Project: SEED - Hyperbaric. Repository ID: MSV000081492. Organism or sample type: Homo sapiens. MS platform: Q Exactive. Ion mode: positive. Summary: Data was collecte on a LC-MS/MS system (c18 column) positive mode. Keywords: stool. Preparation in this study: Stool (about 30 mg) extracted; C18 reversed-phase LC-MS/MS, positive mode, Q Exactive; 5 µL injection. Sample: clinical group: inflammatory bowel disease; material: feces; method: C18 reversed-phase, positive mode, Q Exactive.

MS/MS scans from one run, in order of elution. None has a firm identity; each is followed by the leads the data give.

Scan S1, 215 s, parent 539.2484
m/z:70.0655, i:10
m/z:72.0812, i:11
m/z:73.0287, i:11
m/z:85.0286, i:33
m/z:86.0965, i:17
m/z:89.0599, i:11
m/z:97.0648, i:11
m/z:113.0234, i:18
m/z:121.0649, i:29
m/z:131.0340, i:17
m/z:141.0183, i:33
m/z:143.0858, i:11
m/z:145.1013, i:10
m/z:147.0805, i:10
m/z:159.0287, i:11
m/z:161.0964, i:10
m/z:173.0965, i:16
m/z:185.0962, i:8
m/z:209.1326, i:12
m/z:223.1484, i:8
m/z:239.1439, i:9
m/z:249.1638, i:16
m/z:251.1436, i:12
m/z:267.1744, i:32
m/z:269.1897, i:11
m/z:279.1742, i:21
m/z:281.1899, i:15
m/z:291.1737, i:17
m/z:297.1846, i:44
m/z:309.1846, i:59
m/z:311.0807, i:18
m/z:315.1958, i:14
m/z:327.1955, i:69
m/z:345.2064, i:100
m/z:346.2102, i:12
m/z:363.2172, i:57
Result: Precursor loses C6H8O6 to 363.2172. Low-mass fragments fit 121.0649 C8H9O+, 113.0234 C5H5O3+, 85.0286 C4H5O2+. No formula scored well. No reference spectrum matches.

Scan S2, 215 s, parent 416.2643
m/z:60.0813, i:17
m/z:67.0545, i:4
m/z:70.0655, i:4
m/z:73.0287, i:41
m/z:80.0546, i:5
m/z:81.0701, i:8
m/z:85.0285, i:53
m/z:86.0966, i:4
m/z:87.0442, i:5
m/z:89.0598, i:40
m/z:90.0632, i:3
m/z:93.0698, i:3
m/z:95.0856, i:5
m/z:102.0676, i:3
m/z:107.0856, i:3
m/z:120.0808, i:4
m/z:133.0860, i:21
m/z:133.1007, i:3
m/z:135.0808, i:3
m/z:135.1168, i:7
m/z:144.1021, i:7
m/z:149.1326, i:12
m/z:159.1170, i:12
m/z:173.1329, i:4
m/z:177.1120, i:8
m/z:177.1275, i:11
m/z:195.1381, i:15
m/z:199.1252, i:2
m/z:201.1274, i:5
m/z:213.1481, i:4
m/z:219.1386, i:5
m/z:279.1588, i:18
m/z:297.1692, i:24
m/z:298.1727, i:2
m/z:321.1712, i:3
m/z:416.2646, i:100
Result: Best ion formula, uncertain: C21H38NO7+. Estimated probability 0.52.

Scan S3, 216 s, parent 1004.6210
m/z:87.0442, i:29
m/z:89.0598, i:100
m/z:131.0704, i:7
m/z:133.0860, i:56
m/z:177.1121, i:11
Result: Likely OCCOCCOCCOCCOCCOCCOCCOCCOCCOCCOCCOCCOCCOCCOCCOCCOCCOCCOCCOCCOCCOCCO (C44H90O23, [M+NH4]+). Class: Organooxygen compounds. Estimated probability 0.75.
Chance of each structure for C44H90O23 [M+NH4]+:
OCCOCCOCCOCCOCCOCCOCCOCCOCCOCCOCCOCCOCCOCCOCCOCCOCCOCCOCCOCCOCCOCCO: 0.75
none of these: 0.25

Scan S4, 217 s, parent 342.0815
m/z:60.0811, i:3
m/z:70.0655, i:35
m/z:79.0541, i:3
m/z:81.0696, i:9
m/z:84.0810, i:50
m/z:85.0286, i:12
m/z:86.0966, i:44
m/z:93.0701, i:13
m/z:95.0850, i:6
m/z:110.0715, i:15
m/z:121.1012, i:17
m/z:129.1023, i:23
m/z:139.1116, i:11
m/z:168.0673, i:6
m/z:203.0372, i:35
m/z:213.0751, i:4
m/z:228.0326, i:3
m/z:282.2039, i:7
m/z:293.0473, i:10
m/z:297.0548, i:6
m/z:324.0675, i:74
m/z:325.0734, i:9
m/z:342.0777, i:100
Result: Low-mass fragments fit 86.0966 C5H12N+, 84.0810 C5H10N+, 70.0655 C4H8N+. No formula scored well. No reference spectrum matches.

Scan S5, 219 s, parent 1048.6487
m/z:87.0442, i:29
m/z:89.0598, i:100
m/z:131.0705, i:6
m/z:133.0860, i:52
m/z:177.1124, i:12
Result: Tentatively OCCOCCOCCOCCOCCOCCOCCOCCOCCOCCOCCOCCOCCOCCOCCOCCOCCOCCOCCOCCOCCOCCOCCO (C46H94O24, [M+NH4]+). Estimated probability 0.67.
Chance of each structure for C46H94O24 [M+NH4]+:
OCCOCCOCCOCCOCCOCCOCCOCCOCCOCCOCCOCCOCCOCCOCCOCCOCCOCCOCCOCCOCCOCCOCCO: 0.67
none of these: 0.33

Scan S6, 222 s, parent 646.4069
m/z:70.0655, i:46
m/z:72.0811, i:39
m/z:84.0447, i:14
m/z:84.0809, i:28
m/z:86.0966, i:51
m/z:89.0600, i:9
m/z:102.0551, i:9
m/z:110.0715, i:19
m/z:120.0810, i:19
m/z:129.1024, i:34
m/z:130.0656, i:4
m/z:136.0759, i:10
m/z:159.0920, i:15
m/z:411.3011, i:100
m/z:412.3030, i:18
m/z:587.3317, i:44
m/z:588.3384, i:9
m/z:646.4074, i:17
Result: Precursor loses C3H9N to 587.3317. Low-mass fragments fit 86.0966 C5H12N+, 72.0811 C4H10N+, 70.0655 C4H8N+. Ranked ion formulas (unconfirmed): C35H56N3O8+ (100% of fragment height). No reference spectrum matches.

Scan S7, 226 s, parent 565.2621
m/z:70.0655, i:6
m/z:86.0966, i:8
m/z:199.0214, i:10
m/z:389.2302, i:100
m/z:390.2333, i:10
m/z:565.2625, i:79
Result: Precursor loses C6H8O6 to 389.2302. C27H42NaO11+; most likely C27H42O11 as [M+Na]+. No structure assigned. This ion alone may not settle the call. Estimated probability 0.79.

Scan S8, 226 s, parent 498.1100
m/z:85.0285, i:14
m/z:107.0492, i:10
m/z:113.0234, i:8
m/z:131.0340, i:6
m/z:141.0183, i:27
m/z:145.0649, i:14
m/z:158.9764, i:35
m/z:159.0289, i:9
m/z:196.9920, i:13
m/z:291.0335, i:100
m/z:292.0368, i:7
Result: Low-mass fragments fit 113.0234 C5H5O3+, 107.0492 C7H7O+, 85.0285 C4H5O2+. Ranked ion formulas (unconfirmed): C17H24NO16+ (93% of fragment height). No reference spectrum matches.

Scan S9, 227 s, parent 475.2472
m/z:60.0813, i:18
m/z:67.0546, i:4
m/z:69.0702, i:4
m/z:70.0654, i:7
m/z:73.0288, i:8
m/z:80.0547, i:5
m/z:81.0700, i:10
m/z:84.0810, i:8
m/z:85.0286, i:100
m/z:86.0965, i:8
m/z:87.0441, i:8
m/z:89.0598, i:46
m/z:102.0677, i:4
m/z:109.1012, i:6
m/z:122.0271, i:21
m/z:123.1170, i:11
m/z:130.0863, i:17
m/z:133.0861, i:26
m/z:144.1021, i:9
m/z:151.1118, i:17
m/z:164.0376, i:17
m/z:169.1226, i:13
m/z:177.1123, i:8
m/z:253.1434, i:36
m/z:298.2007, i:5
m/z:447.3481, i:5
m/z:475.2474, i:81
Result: C22H39N2O7S+; most likely C22H38N2O7S as [M+H]+. No structure assigned. Estimated probability 0.75.
Chance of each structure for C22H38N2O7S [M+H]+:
CCCCCC=CC(CC(=O)OC(CC(=O)[O-])C[N+](C)(C)C)SCC(NC(C)=O)C(=O)O (in silico): 0.15
none of these: 0.85

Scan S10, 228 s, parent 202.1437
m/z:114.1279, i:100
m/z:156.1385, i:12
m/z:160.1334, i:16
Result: Precursor loses C2H2O to 160.1334, CH2O2 to 156.1385. Likely N-Acetylaminooctanoic acid, CCCCCCC(NC(C)=O)C(=O)O (C10H19NO3, [M+H]+). Estimated probability 0.73.
Chance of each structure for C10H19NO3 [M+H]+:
N-Acetylaminooctanoic acid, CCCCCCC(NC(C)=O)C(=O)O: 0.73
none of these: 0.27

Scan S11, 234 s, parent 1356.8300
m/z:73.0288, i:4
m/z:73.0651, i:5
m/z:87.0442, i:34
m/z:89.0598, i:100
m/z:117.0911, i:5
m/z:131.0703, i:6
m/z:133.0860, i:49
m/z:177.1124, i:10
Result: Best ion formula, uncertain: C60H126NO31+. Estimated probability 0.61.
Chance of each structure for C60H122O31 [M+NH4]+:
OCCOCCOCCOCCOCCOCCOCCOCCOCCOCCOCCOCCOCCOCCOCCOCCOCCOCCOCCOCCOCCOCCOCCOCCOCCOCCOCCOCCOCCOCCO: 0.44
none of these: 0.56

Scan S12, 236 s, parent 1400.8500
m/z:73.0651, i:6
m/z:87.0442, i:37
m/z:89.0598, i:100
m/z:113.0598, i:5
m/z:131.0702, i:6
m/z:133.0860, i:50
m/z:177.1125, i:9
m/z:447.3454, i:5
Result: Low-mass fragments fit 133.0860 C6H13O3+, 89.0598 C4H9O2+, 87.0442 C4H7O2+. No formula scored well. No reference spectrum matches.

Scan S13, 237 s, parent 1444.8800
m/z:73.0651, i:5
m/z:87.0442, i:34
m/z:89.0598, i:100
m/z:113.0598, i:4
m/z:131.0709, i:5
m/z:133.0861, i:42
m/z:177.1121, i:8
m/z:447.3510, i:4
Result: Low-mass fragments fit 133.0861 C6H13O3+, 89.0598 C4H9O2+, 87.0442 C4H7O2+. No formula scored well. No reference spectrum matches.

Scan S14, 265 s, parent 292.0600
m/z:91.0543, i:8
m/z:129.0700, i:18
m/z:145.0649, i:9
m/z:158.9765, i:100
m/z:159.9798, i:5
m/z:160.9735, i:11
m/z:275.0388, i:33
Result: Low-mass fragments fit 129.0700 C10H9+, 91.0543 C7H7+. No formula scored well. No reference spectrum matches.

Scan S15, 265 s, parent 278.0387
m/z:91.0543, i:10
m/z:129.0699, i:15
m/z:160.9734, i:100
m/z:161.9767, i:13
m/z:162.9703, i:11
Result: Likely inorganic or metal-containing ion. Estimated probability 0.80.

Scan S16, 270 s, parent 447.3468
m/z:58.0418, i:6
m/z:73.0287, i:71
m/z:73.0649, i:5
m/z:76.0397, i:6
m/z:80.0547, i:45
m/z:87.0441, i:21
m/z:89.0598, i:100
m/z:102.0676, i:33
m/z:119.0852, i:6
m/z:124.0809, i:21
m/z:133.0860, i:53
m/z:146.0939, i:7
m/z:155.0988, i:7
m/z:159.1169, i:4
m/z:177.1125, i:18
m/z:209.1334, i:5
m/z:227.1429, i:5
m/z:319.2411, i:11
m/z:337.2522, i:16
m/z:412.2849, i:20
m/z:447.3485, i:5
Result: Low-mass fragments fit 133.0860 C6H13O3+, 89.0598 C4H9O2+, 73.0287 C3H5O2+. No formula scored well. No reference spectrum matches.
